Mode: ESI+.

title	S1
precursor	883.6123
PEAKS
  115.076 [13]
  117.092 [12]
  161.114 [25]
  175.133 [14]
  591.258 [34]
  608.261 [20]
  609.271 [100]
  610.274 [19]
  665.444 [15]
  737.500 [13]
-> Fragments with one fitting formula: 115.076 C6H11O2+. Elutes at 626 s.

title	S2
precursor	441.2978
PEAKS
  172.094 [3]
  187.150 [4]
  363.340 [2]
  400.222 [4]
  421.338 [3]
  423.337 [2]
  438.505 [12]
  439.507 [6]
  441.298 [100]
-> Tentative composition C26H42NaO4+. Another ion of the same compound would help confirm this. Elutes at 628 s.

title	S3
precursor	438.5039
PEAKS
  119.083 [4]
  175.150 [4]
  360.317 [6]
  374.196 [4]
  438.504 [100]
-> Tentative composition C30H64N+. Elutes at 629 s.

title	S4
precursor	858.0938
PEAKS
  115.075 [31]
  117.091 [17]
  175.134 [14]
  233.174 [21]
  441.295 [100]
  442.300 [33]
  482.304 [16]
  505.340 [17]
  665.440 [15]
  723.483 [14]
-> Unassigned. Elutes at 636 s.

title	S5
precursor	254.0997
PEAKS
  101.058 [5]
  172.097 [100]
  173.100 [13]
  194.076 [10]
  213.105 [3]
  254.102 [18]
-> Ion C10H17NNaO5+, likely [M+Na]+ of C10H17NO5; structure open. A better scan would help confirm this. (p = 0.70). Elutes at 639 s.
Fragment ions: m/z 254.102 C10H17NNaO5+ precursor; m/z 172.097 C8H14NO3+ loss of C2H3NaO2
Ranked candidates for C10H17NO5 [M+Na]+: 25% 2-[acetyl(2-acetyloxyethyl)amino]ethyl acetate, CC(=O)OCCN(CCOC(C)=O)C(C)=O; 5% CC(=O)OC1CN2CCC(O)C2C(O)C1O; 3% (2-acetamido-3-acetyloxy-2-methylpropyl) acetate, CC(=O)NC(C)(COC(C)=O)COC(C)=O; 67% something else

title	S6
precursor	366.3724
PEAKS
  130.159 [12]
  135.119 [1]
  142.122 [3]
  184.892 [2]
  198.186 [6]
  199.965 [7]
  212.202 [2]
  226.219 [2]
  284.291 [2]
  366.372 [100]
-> Ion C24H48NO+, likely [M+H]+ of C24H47NO; structure open. (p = 0.72). Elutes at 641 s.
Fragment ions: m/z 366.372 C24H48NO+ precursor; m/z 212.202 C13H26NO+ loss of C11H22; m/z 198.186 C12H24NO+ loss of C12H24; m/z 142.122 C8H16NO+; m/z 130.159 C8H20N+

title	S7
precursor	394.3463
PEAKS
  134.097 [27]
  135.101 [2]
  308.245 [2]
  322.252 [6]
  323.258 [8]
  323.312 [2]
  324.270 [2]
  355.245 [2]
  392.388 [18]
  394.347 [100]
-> Tentatively DODPA, CC(C)(C)CC(C)(C)c1ccc(Nc2ccc(C(C)(C)CC(C)(C)C)cc2)cc1 (C28H43N, [M+H]+). (p = 0.67). Elutes at 661 s.
Fragment ions: m/z 394.347 C28H44N+ precursor; m/z 324.270 C23H34N+ loss of C5H10; m/z 323.258 C23H33N+•; m/z 322.252 C23H32N+ loss of C5H12; m/z 134.097 C9H12N+
Ranked candidates for C28H43N [M+H]+: 67% DODPA, CC(C)(C)CC(C)(C)c1ccc(Nc2ccc(C(C)(C)CC(C)(C)C)cc2)cc1; 12% CCCCCC(C)(C)c1ccc(Nc2ccc(C(C)(C)CCCCC)cc2)cc1; 4% CCC(C)(C)C(C)(C)c1ccc(Nc2ccc(C(C)(C)C(C)(C)CC)cc2)cc1; 17% something else

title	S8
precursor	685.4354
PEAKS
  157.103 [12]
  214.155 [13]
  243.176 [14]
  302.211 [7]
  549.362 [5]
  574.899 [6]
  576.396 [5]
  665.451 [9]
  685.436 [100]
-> Tentative composition C42H63NaO4P+. Another ion of the same compound would help confirm this. Elutes at 673 s.

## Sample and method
Species: Cyanobacteria
Instrument: maXis
Study: Cyanobacteria Plate 32 33 34
